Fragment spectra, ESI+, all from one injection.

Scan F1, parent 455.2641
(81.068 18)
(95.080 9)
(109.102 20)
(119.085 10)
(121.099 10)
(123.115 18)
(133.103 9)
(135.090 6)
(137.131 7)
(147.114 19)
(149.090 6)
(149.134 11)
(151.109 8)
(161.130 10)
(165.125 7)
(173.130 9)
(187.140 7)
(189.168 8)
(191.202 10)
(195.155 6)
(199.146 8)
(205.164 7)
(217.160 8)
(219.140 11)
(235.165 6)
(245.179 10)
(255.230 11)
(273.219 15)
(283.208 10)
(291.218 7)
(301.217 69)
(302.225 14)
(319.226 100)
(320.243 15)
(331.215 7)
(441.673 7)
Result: Tentative composition C24H39O8+. Retention time: 1011 s.
Fragment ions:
  319.226 C20H31O3+
  301.217 C20H29O2+
  291.218 C15H31O5+
  273.219 C19H29O+
  255.230 C16H31O2+
  219.140 C14H19O2+
  217.160 C15H21O+
  199.146 C15H19+
  173.130 C13H17+
  165.125 C11H17O+
  149.134 C11H17+
  137.131 C10H17+
  133.103 C10H13+
  119.085 C9H11+
  109.102 C8H13+
  81.068 C6H9+

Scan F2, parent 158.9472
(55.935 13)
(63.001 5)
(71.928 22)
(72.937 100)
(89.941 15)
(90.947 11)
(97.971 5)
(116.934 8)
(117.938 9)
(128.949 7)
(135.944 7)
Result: Reads as inorganic or metal-containing ion. Retention time: 1668 s.

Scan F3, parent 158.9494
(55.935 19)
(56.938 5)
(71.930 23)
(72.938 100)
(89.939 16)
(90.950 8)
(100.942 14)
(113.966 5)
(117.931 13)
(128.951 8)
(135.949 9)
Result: Reads as inorganic or metal-containing ion. Retention time: 1675 s.

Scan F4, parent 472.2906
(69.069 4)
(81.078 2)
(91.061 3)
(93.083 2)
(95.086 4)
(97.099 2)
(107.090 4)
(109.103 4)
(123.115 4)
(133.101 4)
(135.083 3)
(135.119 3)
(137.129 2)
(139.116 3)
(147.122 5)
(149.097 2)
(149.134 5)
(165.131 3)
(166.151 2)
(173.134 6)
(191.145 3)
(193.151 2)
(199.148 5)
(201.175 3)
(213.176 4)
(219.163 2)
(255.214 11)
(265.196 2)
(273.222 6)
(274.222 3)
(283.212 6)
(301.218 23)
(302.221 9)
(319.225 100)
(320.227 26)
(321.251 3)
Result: Tentative composition C24H42NO8+. This ion alone may not settle the call. Retention time: 1013 s.
Fragment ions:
  319.225 C20H31O3+
  273.222 C19H29O+
  199.148 C15H19+
  173.134 C13H17+
  149.134 C11H17+
  95.086 C7H11+

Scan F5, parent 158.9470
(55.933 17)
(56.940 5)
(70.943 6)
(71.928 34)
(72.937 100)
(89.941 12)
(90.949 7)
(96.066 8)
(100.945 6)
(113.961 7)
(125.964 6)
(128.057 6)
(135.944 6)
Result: Reads as inorganic or metal-containing ion. Retention time: 1664 s.

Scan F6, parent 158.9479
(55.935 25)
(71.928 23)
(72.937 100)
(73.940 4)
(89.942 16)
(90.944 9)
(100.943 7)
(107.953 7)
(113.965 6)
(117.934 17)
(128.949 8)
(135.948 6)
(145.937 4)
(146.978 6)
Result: Reads as inorganic or metal-containing ion. Retention time: 1677 s.

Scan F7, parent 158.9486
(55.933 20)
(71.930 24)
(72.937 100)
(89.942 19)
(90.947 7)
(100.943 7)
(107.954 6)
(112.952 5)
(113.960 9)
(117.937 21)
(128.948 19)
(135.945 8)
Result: Reads as inorganic or metal-containing ion. Retention time: 1672 s.

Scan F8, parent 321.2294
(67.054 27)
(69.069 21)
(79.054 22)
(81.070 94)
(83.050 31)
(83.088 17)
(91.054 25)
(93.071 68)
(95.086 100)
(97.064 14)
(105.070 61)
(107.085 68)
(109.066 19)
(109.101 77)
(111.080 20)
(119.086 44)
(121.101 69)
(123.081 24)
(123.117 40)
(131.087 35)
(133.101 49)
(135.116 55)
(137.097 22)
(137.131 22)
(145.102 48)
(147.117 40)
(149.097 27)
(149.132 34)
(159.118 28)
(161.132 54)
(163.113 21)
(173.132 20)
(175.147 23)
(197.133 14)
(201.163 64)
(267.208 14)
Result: Ion C16H33O6+, likely [M+H]+ of C16H32O6; structure open. A better scan would help confirm this. Retention time: 1003 s.
Fragment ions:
  201.163 C15H21+
  175.147 C13H19+
  173.132 C13H17+
  163.113 C11H15O+
  161.132 C12H17+
  159.118 C12H15+
  149.132 C11H17+
  149.097 C10H13O+
  147.117 C11H15+
  145.102 C11H13+
  137.131 C10H17+
  137.097 C9H13O+
  135.116 C10H15+
  133.101 C10H13+
  131.087 C10H11+
  123.081 C8H11O+
  119.086 C9H11+
  111.080 C7H11O+
  109.101 C8H13+
  109.066 C7H9O+
  107.085 C8H11+
  105.070 C8H9+
  97.064 C6H9O+
  95.086 C7H11+
  93.071 C7H9+
  91.054 C7H7+
  83.050 C5H7O+
  81.070 C6H9+
  79.054 C6H7+
  69.069 C5H9+
  67.054 C5H7+

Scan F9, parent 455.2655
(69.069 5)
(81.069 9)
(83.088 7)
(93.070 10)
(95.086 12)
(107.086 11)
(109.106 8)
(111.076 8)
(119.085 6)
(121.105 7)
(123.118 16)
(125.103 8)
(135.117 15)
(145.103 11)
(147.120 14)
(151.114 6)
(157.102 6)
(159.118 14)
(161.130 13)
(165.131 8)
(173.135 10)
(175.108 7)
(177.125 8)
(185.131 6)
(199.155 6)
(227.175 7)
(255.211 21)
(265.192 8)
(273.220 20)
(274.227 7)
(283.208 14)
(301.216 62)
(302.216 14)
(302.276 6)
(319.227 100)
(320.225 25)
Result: Tentative composition C24H39O8+. Retention time: 1013 s.
Fragment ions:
  319.227 C20H31O3+
  301.216 C20H29O2+
  273.220 C19H29O+
  255.211 C19H27+
  185.131 C14H17+
  159.118 C12H15+
  157.102 C12H13+
  145.103 C11H13+
  135.117 C10H15+
  119.085 C9H11+
  107.086 C8H11+
  95.086 C7H11+
  93.070 C7H9+
  81.069 C6H9+
  69.069 C5H9+

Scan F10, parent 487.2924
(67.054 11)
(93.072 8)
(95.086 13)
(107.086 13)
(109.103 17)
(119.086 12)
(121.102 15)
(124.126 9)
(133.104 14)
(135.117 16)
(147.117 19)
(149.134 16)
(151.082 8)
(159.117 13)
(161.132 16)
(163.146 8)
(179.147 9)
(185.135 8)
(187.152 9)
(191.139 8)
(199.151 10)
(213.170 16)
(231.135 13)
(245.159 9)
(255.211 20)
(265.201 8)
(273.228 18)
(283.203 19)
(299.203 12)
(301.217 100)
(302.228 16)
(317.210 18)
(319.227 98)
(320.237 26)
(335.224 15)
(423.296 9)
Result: Tentative composition C25H43O9+. Retention time: 890 s.
Fragment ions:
  335.224 C20H31O4+
  319.227 C20H31O3+
  265.201 C13H29O5+
  255.211 C19H27+
  161.132 C12H17+
  159.117 C12H15+
  149.134 C11H17+
  147.117 C11H15+
  135.117 C10H15+
  119.086 C9H11+
  109.103 C8H13+
  107.086 C8H11+
  95.086 C7H11+
  67.054 C5H7+

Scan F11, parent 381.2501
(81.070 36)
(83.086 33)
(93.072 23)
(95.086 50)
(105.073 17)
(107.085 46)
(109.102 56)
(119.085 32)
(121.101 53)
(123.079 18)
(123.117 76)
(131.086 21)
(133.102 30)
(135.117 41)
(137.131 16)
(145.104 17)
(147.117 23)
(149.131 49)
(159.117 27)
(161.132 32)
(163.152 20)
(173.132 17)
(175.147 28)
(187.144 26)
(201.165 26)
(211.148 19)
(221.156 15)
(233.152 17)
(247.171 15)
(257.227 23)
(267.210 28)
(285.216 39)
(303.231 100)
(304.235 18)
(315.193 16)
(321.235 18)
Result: Tentative composition C18H37O8+. The call may need more than this one scan. Retention time: 893 s.
Fragment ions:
  247.171 C16H23O2+
  233.152 C15H21O2+
  201.165 C15H21+
  175.147 C13H19+
  173.132 C13H17+
  161.132 C12H17+
  159.117 C12H15+
  149.131 C11H17+
  147.117 C11H15+
  137.131 C10H17+
  135.117 C10H15+
  133.102 C10H13+
  131.086 C10H11+
  123.079 C8H11O+
  119.085 C9H11+
  109.102 C8H13+
  107.085 C8H11+
  95.086 C7H11+
  83.086 C6H11+
  81.070 C6H9+
Possible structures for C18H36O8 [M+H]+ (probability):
  CC(O)COC(C)COC(C)COC(C)COC(C)COC(C)C(=O)O (in silico) (10%)
  something else (90%)

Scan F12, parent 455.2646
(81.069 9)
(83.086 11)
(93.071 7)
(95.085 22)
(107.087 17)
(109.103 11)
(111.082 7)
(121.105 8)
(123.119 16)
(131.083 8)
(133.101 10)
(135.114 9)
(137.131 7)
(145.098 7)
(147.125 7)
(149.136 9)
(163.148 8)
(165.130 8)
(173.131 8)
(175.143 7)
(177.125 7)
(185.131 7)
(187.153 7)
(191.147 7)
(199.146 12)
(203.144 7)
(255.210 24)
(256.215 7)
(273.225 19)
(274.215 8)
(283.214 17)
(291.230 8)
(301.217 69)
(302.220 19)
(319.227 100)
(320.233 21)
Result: Tentative composition C24H39O8+. Retention time: 1012 s.
Fragment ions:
  319.227 C20H31O3+
  301.217 C20H29O2+
  291.230 C19H31O2+
  255.210 C19H27+
  203.144 C14H19O+
  199.146 C15H19+
  185.131 C14H17+
  173.131 C13H17+
  163.148 C12H19+
  137.131 C10H17+
  133.101 C10H13+
  111.082 C7H11O+
  107.087 C8H11+
  95.085 C7H11+
  93.071 C7H9+
  83.086 C6H11+
  81.069 C6H9+

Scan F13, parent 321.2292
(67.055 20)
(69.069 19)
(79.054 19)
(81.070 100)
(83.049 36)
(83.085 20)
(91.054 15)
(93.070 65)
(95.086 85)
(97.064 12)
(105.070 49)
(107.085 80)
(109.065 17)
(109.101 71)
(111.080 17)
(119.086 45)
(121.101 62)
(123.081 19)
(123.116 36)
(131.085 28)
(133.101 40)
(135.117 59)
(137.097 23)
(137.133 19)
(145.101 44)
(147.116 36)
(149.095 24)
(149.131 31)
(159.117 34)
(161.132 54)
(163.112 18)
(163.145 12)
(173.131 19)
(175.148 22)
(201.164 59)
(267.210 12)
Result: Tentative composition C16H33O6+. A better scan would help confirm this. Retention time: 1005 s.
Fragment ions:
  201.164 C15H21+
  175.148 C13H19+
  173.131 C13H17+
  163.112 C11H15O+
  161.132 C12H17+
  159.117 C12H15+
  149.131 C11H17+
  149.095 C10H13O+
  147.116 C11H15+
  145.101 C11H13+
  137.133 C10H17+
  137.097 C9H13O+
  135.117 C10H15+
  133.101 C10H13+
  131.085 C10H11+
  123.081 C8H11O+
  119.086 C9H11+
  111.080 C7H11O+
  109.101 C8H13+
  109.065 C7H9O+
  107.085 C8H11+
  105.070 C8H9+
  97.064 C6H9O+
  95.086 C7H11+
  93.070 C7H9+
  91.054 C7H7+
  83.085 C6H11+
  83.049 C5H7O+
  81.070 C6H9+
  79.054 C6H7+
  69.069 C5H9+
  67.055 C5H7+

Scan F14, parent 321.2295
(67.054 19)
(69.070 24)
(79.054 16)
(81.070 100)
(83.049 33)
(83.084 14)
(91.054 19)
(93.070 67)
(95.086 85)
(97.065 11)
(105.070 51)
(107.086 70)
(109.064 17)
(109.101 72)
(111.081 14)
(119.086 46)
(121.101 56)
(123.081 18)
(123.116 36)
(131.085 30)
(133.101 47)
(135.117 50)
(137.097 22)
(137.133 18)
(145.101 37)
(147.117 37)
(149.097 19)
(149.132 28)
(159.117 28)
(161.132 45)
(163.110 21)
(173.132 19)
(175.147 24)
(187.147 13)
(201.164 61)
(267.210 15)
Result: Ion C16H33O6+, likely [M+H]+ of C16H32O6; structure open. A better scan would help confirm this. Retention time: 1004 s.
Fragment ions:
  201.164 C15H21+
  187.147 C14H19+
  175.147 C13H19+
  173.132 C13H17+
  163.110 C11H15O+
  161.132 C12H17+
  159.117 C12H15+
  149.132 C11H17+
  149.097 C10H13O+
  147.117 C11H15+
  145.101 C11H13+
  137.133 C10H17+
  137.097 C9H13O+
  135.117 C10H15+
  133.101 C10H13+
  131.085 C10H11+
  123.081 C8H11O+
  119.086 C9H11+
  111.081 C7H11O+
  109.101 C8H13+
  109.064 C7H9O+
  107.086 C8H11+
  105.070 C8H9+
  97.065 C6H9O+
  95.086 C7H11+
  93.070 C7H9+
  91.054 C7H7+
  83.084 C6H11+
  83.049 C5H7O+
  81.070 C6H9+
  79.054 C6H7+
  69.070 C5H9+
  67.054 C5H7+

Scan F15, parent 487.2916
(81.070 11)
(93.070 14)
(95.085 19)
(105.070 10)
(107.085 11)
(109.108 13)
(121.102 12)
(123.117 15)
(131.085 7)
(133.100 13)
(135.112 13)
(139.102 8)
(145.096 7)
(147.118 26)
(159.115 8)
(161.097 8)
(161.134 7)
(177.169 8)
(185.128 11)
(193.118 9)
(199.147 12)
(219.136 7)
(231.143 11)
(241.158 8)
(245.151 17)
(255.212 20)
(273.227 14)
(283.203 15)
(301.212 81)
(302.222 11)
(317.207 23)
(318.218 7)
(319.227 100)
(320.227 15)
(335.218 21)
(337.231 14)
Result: Tentative composition C25H43O9+. Retention time: 889 s.
Fragment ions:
  335.218 C20H31O4+
  319.227 C20H31O3+
  255.212 C19H27+
  245.151 C16H21O2+
  241.158 C17H21O+
  219.136 C14H19O2+
  199.147 C15H19+
  161.134 C12H17+
  161.097 C11H13O+
  159.115 C12H15+
  147.118 C11H15+
  133.100 C10H13+
  131.085 C10H11+
  107.085 C8H11+
  105.070 C8H9+
  95.085 C7H11+
  93.070 C7H9+
  81.070 C6H9+

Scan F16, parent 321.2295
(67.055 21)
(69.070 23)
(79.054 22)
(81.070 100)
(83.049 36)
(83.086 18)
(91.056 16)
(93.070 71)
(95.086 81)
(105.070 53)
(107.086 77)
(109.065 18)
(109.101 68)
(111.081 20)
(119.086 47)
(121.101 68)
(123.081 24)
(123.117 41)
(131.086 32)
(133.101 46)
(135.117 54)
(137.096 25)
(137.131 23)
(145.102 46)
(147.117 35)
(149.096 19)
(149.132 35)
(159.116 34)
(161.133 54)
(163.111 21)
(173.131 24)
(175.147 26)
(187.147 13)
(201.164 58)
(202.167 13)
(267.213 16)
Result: Ion C16H33O6+, likely [M+H]+ of C16H32O6; structure open. A better scan would help confirm this. Retention time: 1006 s.
Fragment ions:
  201.164 C15H21+
  187.147 C14H19+
  175.147 C13H19+
  173.131 C13H17+
  163.111 C11H15O+
  161.133 C12H17+
  159.116 C12H15+
  149.132 C11H17+
  149.096 C10H13O+
  147.117 C11H15+
  145.102 C11H13+
  137.131 C10H17+
  137.096 C9H13O+
  135.117 C10H15+
  133.101 C10H13+
  131.086 C10H11+
  123.081 C8H11O+
  119.086 C9H11+
  111.081 C7H11O+
  109.101 C8H13+
  109.065 C7H9O+
  107.086 C8H11+
  105.070 C8H9+
  95.086 C7H11+
  93.070 C7H9+
  91.056 C7H7+
  83.086 C6H11+
  83.049 C5H7O+
  81.070 C6H9+
  79.054 C6H7+
  69.070 C5H9+
  67.055 C5H7+

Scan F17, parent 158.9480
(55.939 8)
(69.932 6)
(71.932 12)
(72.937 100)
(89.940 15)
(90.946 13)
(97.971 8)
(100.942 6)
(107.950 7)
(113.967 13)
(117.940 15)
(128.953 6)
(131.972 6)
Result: Reads as inorganic or metal-containing ion. Retention time: 1666 s.

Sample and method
Organism or sample type: Eremophila gilesii
MS platform: micrOTOF-Q II
Study design: Leaf extracts of 291 species and subspecies of the plant tribe Myoporeae, mainly Eremophila, were profiled by untargeted LC-MS/MS to build a molecular network of chemical diversity. Samples are grouped by phylogenetic clade, leaf traits, pollination, distribution and traditional use. Pooled QC samples are included.
Phylogenetic clade: h12
Setting: eremean
Material: leaf extract
Study: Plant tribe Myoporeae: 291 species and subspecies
Tags: Eremophila, Scrophulariaceae, Myoporeae, diterpenoid, serrulatane, viscidane
MassIVE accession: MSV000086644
